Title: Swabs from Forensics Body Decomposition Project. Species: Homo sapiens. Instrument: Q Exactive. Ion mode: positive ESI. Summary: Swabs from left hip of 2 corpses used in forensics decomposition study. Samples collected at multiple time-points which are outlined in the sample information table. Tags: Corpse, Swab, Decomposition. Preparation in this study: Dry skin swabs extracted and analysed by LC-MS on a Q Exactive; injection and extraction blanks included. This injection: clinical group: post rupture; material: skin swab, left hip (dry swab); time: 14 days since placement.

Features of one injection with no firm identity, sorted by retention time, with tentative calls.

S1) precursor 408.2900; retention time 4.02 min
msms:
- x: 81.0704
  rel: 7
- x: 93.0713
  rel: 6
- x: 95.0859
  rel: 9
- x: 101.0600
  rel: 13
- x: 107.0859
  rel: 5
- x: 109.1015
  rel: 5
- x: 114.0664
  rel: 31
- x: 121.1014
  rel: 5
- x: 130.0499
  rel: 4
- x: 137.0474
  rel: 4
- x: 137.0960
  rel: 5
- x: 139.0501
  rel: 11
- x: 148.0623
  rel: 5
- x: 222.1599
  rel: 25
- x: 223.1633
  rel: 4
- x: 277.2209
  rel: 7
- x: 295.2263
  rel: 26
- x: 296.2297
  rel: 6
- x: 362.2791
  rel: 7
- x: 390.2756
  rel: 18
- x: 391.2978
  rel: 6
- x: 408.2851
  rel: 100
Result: Fragments with one fitting formula: 139.0501 C6H7N2O2+, 130.0499 C5H8NO3+, 121.1014 C9H13+, 109.1015 C8H13+, 107.0859 C8H11+, 101.0600 C5H9O2+, 95.0859 C7H11+, 81.0704 C6H9+. No confident formula. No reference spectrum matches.

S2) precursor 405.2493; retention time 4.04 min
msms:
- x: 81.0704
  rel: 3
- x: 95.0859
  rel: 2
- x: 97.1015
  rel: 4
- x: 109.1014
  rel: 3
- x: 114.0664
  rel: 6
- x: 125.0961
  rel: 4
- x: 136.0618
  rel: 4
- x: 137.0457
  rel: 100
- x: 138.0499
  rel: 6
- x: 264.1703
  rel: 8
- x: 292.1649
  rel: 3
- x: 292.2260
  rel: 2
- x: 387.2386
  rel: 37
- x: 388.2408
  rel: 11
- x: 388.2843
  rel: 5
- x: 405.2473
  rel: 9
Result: C21H33N4O4+; most likely C21H32N4O4 as [M+H]+. No structure assigned. (p = 0.78).
Chance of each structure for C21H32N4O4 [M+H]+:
O=C(O)CCCCCCCCCCCCCCC(=O)n1cnc2c(=O)[nH]cnc21 (in silico), p=7%
CCCCCCC(C(=O)CCCCCCCC(=O)O)n1cnc2c(=O)[nH]cnc21 (in silico), p=3%
not listed, p=90%
Fragment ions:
114.0664 = C4H8N3O+
137.0457 = C5H5N4O+
264.1703 = C14H22N3O2+
387.2386 = C21H31N4O3+ loss of H2O
405.2473 = C21H33N4O4+ (precursor)

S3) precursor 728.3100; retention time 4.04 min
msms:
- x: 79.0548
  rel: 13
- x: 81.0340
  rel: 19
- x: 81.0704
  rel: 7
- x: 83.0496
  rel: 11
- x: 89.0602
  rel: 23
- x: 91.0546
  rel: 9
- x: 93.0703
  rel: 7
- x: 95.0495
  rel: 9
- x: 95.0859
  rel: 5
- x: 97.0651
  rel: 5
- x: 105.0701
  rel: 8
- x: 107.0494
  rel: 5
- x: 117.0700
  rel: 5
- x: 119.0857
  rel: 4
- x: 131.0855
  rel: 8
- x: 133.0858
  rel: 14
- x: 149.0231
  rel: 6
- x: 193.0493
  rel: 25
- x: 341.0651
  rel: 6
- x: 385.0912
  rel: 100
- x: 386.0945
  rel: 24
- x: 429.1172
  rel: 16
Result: C34H50NO16+; most likely C34H46O16 as [M+NH4]+. No structure assigned. (p = 0.83).
Chance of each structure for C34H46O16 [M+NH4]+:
O=C(OCCOCCOCCOCCO)c1ccc(C(=O)OCCOC(=O)c2ccc(C(=O)OCCOCCOCCOCCO)cc2)cc1 (in silico), p=10%
O=C(OCCOCCOCCOCCO)c1cccc(C(=O)OCCOC(=O)c2cccc(C(=O)OCCOCCOCCOCCO)c2)c1 (in silico), p=3%
not listed, p=87%
Fragment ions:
79.0548 = C6H7+
81.0340 = C5H5O+
81.0704 = C6H9+
83.0496 = C5H7O+
89.0602 = C4H9O2+
91.0546 = C7H7+
93.0703 = C7H9+
95.0495 = C6H7O+
95.0859 = C7H11+
97.0651 = C6H9O+
105.0701 = C8H9+
107.0494 = C7H7O+
117.0700 = C9H9+
119.0857 = C9H11+
131.0855 = C10H11+
149.0231 = C8H5O3+
193.0493 = C10H9O4+
341.0651 = C18H13O7+
385.0912 = C20H17O8+

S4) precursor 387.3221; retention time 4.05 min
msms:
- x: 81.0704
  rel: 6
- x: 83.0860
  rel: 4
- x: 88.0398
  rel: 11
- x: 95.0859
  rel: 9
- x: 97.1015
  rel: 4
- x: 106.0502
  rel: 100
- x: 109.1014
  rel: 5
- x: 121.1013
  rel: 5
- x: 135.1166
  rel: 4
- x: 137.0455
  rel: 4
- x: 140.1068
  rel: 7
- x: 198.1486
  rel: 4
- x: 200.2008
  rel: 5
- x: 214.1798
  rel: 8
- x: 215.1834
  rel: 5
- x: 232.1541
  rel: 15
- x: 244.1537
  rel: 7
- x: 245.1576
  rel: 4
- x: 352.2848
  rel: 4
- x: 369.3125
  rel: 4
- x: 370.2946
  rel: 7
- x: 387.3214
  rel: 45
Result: Tentatively the lipid FA 18:1 amide of serine (C21H39NO4, [M+NH4]+). (p = 0.63).
Fragment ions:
81.0704 = C6H9+
83.0860 = C6H11+
88.0398 = C3H6NO2+
95.0859 = C7H11+
106.0502 = C3H8NO3+
109.1014 = C8H13+
121.1013 = C9H13+
135.1166 = C10H15+
140.1068 = C8H14NO+
198.1486 = C11H20NO2+
200.2008 = C12H26NO+
214.1798 = C12H24NO2+
232.1541 = C11H22NO4+
244.1537 = C12H22NO4+
370.2946 = C21H40NO4+ loss of NH3
387.3214 = C21H43N2O4+ (precursor)

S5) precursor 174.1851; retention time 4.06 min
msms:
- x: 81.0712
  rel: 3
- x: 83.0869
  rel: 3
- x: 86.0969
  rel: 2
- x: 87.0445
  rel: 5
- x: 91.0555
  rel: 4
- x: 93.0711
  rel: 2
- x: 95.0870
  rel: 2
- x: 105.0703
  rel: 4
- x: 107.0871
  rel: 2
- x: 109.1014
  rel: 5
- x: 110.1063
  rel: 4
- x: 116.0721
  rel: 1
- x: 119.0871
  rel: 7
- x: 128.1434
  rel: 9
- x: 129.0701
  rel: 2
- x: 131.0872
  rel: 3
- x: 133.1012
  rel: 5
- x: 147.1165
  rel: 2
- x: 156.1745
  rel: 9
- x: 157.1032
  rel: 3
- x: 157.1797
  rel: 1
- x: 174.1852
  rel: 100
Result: C10H24NO+; most likely C10H23NO as [M+H]+. No structure assigned.

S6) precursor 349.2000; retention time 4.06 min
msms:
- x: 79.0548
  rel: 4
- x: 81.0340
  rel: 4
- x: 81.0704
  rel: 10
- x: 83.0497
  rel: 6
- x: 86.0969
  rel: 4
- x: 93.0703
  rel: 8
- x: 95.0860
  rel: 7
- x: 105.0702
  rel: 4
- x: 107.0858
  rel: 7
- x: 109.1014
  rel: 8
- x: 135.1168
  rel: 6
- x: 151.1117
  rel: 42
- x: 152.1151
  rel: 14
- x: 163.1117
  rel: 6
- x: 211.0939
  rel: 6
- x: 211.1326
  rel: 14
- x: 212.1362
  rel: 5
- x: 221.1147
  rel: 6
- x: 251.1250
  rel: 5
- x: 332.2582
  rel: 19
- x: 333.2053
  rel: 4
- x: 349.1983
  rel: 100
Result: Fragments with one fitting formula: 135.1168 C10H15+, 109.1014 C8H13+, 107.0858 C8H11+, 105.0702 C8H9+, 95.0860 C7H11+, 93.0703 C7H9+, 86.0969 C5H12N+, 83.0497 C5H7O+, 81.0704 C6H9+, 81.0340 C5H5O+, 79.0548 C6H7+. No confident formula. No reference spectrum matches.

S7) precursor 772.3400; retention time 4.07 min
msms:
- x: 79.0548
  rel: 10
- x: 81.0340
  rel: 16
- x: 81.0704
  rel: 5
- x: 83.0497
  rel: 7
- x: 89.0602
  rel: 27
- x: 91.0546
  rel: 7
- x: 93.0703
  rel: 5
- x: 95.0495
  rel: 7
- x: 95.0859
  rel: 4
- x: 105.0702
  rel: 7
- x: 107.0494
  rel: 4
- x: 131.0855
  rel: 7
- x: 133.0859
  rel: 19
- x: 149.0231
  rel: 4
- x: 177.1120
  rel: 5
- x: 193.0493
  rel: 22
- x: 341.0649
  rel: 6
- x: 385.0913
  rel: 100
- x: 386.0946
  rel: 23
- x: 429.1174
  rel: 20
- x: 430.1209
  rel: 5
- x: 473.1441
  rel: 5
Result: Ion formula probably C36H54NO17+. (p = 0.59).
Chance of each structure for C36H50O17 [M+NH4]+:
O=C(OCCOCCOCCOCCO)c1ccc(C(=O)OCCOCCOC(=O)c2ccc(C(=O)OCCOCCOCCOCCO)cc2)cc1 (in silico), p=10%
not listed, p=90%
Fragment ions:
79.0548 = C6H7+
81.0340 = C5H5O+
81.0704 = C6H9+
83.0497 = C5H7O+
89.0602 = C4H9O2+
91.0546 = C7H7+
93.0703 = C7H9+
95.0495 = C6H7O+
95.0859 = C7H11+
105.0702 = C8H9+
107.0494 = C7H7O+
131.0855 = C10H11+
149.0231 = C8H5O3+
177.1120 = C8H17O4+
193.0493 = C10H9O4+
341.0649 = C18H13O7+
385.0913 = C20H17O8+

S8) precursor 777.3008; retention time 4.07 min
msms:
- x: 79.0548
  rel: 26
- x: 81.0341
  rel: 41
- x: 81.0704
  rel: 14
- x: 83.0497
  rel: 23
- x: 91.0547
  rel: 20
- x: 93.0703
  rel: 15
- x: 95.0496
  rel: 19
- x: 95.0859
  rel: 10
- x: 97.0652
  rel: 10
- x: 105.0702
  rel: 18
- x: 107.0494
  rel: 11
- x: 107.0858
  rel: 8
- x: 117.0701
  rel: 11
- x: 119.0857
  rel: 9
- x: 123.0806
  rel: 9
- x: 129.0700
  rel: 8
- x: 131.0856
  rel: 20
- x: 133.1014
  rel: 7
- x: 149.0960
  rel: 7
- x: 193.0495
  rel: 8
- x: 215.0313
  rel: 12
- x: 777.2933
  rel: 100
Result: Fragments with one fitting formula: 131.0856 C10H11+, 129.0700 C10H9+, 119.0857 C9H11+, 117.0701 C9H9+, 107.0858 C8H11+, 107.0494 C7H7O+, 105.0702 C8H9+, 97.0652 C6H9O+, 95.0859 C7H11+, 95.0496 C6H7O+, 93.0703 C7H9+, 91.0547 C7H7+, 83.0497 C5H7O+, 81.0704 C6H9+, 81.0341 C5H5O+, 79.0548 C6H7+. No confident formula. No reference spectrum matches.

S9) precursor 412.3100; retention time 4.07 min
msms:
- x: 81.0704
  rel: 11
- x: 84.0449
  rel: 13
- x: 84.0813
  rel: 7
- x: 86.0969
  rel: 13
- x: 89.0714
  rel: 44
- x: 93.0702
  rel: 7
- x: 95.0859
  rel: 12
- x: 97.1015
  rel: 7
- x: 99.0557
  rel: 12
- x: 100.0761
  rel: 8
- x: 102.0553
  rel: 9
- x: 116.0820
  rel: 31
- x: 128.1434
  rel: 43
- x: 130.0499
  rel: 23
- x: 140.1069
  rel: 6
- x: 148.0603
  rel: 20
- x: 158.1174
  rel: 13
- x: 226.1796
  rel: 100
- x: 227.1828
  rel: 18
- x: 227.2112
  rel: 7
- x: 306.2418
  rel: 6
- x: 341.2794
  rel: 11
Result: Fragments with one fitting formula: 130.0499 C5H8NO3+, 128.1434 C8H18N+, 102.0553 C4H8NO2+, 100.0761 C5H10NO+, 99.0557 C4H7N2O+, 97.1015 C7H13+, 95.0859 C7H11+, 93.0702 C7H9+, 89.0714 C3H9N2O+, 86.0969 C5H12N+, 84.0813 C5H10N+, 84.0449 C4H6NO+, 81.0704 C6H9+. No confident formula. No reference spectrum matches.

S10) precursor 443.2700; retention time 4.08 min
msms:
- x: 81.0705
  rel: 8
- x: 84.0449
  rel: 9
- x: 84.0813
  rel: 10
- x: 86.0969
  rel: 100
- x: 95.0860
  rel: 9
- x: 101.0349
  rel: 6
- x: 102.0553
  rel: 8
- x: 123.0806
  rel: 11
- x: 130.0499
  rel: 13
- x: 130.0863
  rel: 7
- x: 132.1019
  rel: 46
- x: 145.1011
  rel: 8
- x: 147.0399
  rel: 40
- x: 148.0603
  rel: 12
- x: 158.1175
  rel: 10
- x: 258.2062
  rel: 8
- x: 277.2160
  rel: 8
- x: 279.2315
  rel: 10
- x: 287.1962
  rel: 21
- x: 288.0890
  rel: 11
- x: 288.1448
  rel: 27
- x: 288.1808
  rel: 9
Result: Fragments with one fitting formula: 145.1011 C11H13+, 130.0499 C5H8NO3+, 102.0553 C4H8NO2+, 95.0860 C7H11+, 86.0969 C5H12N+, 84.0813 C5H10N+, 84.0449 C4H6NO+, 81.0705 C6H9+. No confident formula. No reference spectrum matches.

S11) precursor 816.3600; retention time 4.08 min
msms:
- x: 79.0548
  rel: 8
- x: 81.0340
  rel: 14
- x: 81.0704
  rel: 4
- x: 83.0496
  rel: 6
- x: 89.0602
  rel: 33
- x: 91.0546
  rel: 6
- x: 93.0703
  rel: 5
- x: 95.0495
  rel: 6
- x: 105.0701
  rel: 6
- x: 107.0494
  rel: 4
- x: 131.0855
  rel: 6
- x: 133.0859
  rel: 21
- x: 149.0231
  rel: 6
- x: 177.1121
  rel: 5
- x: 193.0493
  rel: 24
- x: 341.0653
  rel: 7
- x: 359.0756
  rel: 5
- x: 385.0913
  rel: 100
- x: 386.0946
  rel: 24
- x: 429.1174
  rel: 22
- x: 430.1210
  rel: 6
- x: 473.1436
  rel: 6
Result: C38H58NO18+; most likely C38H54O18 as [M+NH4]+. No structure assigned. (p = 0.77).
Fragment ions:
79.0548 = C6H7+
81.0340 = C5H5O+
81.0704 = C6H9+
83.0496 = C5H7O+
89.0602 = C4H9O2+
91.0546 = C7H7+
93.0703 = C7H9+
95.0495 = C6H7O+
105.0701 = C8H9+
131.0855 = C10H11+
149.0231 = C8H5O3+
177.1121 = C8H17O4+
193.0493 = C10H9O4+
341.0653 = C18H13O7+
359.0756 = C18H15O8+
385.0913 = C20H17O8+
429.1174 = C22H21O9+

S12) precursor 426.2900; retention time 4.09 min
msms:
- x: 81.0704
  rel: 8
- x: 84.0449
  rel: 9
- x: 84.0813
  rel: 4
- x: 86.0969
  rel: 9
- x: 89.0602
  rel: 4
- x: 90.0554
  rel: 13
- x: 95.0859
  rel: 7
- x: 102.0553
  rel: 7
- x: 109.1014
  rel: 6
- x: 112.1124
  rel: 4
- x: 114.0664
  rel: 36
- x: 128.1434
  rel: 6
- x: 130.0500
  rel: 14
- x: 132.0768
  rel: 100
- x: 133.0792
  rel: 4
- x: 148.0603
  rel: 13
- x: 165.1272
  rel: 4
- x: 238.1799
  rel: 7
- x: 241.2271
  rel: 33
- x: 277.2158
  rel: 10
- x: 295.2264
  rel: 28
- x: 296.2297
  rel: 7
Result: Fragments with one fitting formula: 130.0500 C5H8NO3+, 128.1434 C8H18N+, 109.1014 C8H13+, 102.0553 C4H8NO2+, 95.0859 C7H11+, 90.0554 C3H8NO2+, 86.0969 C5H12N+, 84.0449 C4H6NO+, 81.0704 C6H9+. No confident formula. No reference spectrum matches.

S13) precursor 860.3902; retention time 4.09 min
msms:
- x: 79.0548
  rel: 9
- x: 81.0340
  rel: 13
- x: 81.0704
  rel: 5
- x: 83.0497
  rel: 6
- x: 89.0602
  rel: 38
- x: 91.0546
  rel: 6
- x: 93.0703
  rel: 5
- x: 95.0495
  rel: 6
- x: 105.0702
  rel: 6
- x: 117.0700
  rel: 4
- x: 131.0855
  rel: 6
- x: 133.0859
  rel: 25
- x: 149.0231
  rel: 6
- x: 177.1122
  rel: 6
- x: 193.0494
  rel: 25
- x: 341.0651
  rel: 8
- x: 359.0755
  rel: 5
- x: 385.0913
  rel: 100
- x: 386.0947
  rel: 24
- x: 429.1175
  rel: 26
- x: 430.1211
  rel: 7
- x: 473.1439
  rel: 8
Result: C40H62NO19+; most likely C40H58O19 as [M+NH4]+. No structure assigned. (p = 0.79).
Fragment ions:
79.0548 = C6H7+
81.0340 = C5H5O+
81.0704 = C6H9+
83.0497 = C5H7O+
89.0602 = C4H9O2+
91.0546 = C7H7+
93.0703 = C7H9+
95.0495 = C6H7O+
105.0702 = C8H9+
131.0855 = C10H11+
149.0231 = C8H5O3+
177.1122 = C8H17O4+
193.0494 = C10H9O4+
341.0651 = C18H13O7+
359.0755 = C18H15O8+
385.0913 = C20H17O8+
429.1175 = C22H21O9+
473.1439 = C24H25O10+

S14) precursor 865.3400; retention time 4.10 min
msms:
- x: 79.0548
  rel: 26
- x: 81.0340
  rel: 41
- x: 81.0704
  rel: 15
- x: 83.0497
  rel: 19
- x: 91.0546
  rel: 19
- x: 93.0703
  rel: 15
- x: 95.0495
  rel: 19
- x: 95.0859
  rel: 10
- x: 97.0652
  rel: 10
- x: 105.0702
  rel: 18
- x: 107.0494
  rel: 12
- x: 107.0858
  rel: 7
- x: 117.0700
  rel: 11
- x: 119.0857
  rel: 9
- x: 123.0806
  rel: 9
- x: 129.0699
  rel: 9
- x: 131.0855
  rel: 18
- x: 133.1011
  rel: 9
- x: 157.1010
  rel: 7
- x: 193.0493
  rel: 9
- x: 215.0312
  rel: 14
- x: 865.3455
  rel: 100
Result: C40H58NaO19+; most likely C40H58O19 as [M+Na]+. No structure assigned. Another ion of the same compound would help confirm this. (p = 0.71).
Fragment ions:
79.0548 = C6H7+
81.0340 = C5H5O+
81.0704 = C6H9+
83.0497 = C5H7O+
91.0546 = C7H7+
93.0703 = C7H9+
95.0495 = C6H7O+
95.0859 = C7H11+
97.0652 = C6H9O+
105.0702 = C8H9+
107.0494 = C7H7O+
107.0858 = C8H11+
117.0700 = C9H9+
119.0857 = C9H11+
123.0806 = C8H11O+
129.0699 = C10H9+
131.0855 = C10H11+
157.1010 = C12H13+
193.0493 = C10H9O4+
215.0312 = C10H8NaO4+
865.3455 = C40H58NaO19+ (precursor)

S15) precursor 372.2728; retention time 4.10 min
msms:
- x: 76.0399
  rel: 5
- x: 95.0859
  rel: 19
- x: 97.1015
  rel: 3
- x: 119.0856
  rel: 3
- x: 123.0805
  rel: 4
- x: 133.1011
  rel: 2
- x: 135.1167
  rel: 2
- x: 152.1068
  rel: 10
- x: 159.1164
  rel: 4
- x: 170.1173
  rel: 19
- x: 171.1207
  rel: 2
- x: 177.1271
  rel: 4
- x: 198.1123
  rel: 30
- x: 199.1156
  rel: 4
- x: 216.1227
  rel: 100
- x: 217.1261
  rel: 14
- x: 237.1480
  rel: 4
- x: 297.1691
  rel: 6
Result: Ion formula probably C20H38NO5+. (p = 0.59).
Fragment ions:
76.0399 = C2H6NO2+
95.0859 = C7H11+
152.1068 = C9H14NO+
170.1173 = C9H16NO2+
177.1271 = C12H17O+
198.1123 = C10H16NO3+
216.1227 = C10H18NO4+

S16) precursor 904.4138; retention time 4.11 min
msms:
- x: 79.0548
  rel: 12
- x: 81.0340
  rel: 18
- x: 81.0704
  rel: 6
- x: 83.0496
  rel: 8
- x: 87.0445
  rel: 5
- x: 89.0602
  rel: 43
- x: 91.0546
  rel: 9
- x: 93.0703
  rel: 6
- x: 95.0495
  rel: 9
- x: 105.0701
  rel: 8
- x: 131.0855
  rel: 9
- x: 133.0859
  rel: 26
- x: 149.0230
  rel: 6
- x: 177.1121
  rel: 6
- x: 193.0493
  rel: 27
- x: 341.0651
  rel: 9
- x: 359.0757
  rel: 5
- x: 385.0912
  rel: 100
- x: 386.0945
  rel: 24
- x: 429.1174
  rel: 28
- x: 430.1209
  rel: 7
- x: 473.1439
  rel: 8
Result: Ion formula probably C42H66NO20+. (p = 0.68).
Fragment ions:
79.0548 = C6H7+
81.0340 = C5H5O+
81.0704 = C6H9+
83.0496 = C5H7O+
87.0445 = C4H7O2+
89.0602 = C4H9O2+
91.0546 = C7H7+
93.0703 = C7H9+
95.0495 = C6H7O+
105.0701 = C8H9+
131.0855 = C10H11+
149.0230 = C8H5O3+
177.1121 = C8H17O4+
193.0493 = C10H9O4+
341.0651 = C18H13O7+
359.0757 = C18H15O8+
385.0912 = C20H17O8+
429.1174 = C22H21O9+
473.1439 = C24H25O10+

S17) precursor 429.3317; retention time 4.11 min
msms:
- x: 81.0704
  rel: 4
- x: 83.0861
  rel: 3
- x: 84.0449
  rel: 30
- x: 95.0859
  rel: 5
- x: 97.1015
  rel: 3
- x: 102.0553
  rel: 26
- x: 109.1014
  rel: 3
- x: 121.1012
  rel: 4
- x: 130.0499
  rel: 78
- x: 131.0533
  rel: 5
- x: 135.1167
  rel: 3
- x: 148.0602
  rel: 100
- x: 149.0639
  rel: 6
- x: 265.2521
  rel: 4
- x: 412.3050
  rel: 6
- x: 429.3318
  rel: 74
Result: Tentatively the lipid FA 18:1 amide of glutamic acid (C23H41NO5, [M+NH4]+). (p = 0.62).
Fragment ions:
84.0449 = C4H6NO+
95.0859 = C7H11+
102.0553 = C4H8NO2+
121.1012 = C9H13+
130.0499 = C5H8NO3+
148.0602 = C5H10NO4+
412.3050 = C23H42NO5+ loss of NH3
429.3318 = C23H45N2O5+ (precursor)

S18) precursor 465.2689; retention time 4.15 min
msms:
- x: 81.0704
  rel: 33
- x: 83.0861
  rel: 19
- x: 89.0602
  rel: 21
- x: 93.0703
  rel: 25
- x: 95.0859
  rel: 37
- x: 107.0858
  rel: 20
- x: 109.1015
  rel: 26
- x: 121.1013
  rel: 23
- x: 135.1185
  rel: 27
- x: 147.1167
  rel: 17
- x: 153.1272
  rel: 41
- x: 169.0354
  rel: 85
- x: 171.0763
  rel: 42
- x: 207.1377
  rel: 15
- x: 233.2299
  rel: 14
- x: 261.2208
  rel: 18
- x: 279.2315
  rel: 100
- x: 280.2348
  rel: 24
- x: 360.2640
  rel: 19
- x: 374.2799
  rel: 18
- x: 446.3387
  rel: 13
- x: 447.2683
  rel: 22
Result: Fragments with one fitting formula: 171.0763 C7H11N2O3+, 147.1167 C11H15+, 121.1013 C9H13+, 109.1015 C8H13+, 107.0858 C8H11+, 95.0859 C7H11+, 93.0703 C7H9+, 89.0602 C4H9O2+, 83.0861 C6H11+, 81.0704 C6H9+. No confident formula. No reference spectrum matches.

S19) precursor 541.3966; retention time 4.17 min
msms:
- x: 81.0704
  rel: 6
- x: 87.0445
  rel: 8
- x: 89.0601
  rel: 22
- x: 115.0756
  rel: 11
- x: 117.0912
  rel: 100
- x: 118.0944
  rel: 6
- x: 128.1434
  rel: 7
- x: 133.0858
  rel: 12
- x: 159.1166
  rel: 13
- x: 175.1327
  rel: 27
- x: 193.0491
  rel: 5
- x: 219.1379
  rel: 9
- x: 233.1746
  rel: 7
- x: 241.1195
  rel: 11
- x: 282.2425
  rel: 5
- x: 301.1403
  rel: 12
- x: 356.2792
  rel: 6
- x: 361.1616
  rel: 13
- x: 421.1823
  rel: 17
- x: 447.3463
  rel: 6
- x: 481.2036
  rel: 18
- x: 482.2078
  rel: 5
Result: [M+H]+ of C27H56O10, probably PPG (9), CC(O)COC(C)COC(C)COC(C)COC(C)COC(C)COC(C)COC(C)COC(C)CO. (p = 0.83).
Chance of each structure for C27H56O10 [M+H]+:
PPG (9), CC(O)COC(C)COC(C)COC(C)COC(C)COC(C)COC(C)COC(C)COC(C)CO, p=83%
not listed, p=17%
Fragment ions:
81.0704 = C6H9+
87.0445 = C4H7O2+
89.0601 = C4H9O2+ (piece *COC(C)CO)
115.0756 = C6H11O2+
117.0912 = C6H13O2+
159.1166 = C12H15+
175.1327 = C9H19O3+
193.0491 = C10H9O4+
219.1379 = C14H19O2+
233.1746 = C12H25O4+

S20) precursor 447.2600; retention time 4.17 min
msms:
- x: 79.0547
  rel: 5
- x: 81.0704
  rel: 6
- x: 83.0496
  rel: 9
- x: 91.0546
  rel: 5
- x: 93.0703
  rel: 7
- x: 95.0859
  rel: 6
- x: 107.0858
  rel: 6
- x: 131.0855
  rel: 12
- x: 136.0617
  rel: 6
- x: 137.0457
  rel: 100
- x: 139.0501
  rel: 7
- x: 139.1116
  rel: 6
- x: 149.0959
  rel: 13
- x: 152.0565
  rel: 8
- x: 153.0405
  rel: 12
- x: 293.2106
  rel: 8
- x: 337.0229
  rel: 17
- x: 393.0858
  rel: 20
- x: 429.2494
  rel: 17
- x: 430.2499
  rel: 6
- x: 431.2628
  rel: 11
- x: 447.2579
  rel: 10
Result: Mass differences fit H2O to 429.2494. Fragments with one fitting formula: 139.0501 C6H7N2O2+, 131.0855 C10H11+, 107.0858 C8H11+, 95.0859 C7H11+, 93.0703 C7H9+, 91.0546 C7H7+, 83.0496 C5H7O+, 81.0704 C6H9+, 79.0547 C6H7+. Tentative formulas, best first: C23H35N4O5+, score 0.30. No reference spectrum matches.

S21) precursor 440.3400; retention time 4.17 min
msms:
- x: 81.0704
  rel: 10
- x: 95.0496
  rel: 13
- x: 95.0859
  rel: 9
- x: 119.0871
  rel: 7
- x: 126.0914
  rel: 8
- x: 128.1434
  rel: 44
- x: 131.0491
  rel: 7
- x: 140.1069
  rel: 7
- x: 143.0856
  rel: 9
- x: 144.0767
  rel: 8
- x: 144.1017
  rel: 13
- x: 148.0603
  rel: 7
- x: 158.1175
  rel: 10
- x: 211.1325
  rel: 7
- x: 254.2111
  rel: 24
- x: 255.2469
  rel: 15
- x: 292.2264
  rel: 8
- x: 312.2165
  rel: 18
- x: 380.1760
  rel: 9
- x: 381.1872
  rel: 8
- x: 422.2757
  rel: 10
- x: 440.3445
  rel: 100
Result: Fragments with one fitting formula: 144.0767 C5H10N3O2+, 143.0856 C11H11+, 128.1434 C8H18N+, 95.0859 C7H11+, 95.0496 C6H7O+, 81.0704 C6H9+. No confident formula. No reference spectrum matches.

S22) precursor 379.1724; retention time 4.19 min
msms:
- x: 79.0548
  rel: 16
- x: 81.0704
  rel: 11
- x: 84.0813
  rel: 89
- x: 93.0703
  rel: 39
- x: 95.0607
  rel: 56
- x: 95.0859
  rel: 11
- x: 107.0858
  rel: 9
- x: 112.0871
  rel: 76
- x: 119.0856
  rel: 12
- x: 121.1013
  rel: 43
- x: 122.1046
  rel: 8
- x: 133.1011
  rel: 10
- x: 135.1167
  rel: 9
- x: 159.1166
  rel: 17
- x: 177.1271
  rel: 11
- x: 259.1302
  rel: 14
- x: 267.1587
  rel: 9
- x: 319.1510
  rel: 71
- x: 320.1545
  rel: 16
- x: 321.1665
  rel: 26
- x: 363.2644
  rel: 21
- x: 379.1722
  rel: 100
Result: Mass differences fit C2H4O2 to 319.1510. Fragments with one fitting formula: 159.1166 C12H15+, 135.1167 C10H15+, 121.1013 C9H13+, 119.0856 C9H11+, 107.0858 C8H11+, 95.0859 C7H11+, 95.0607 C5H7N2+, 93.0703 C7H9+, 84.0813 C5H10N+, 81.0704 C6H9+, 79.0548 C6H7+. Tentative formulas, best first: C16H23N6O5+, score 0.22. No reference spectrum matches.
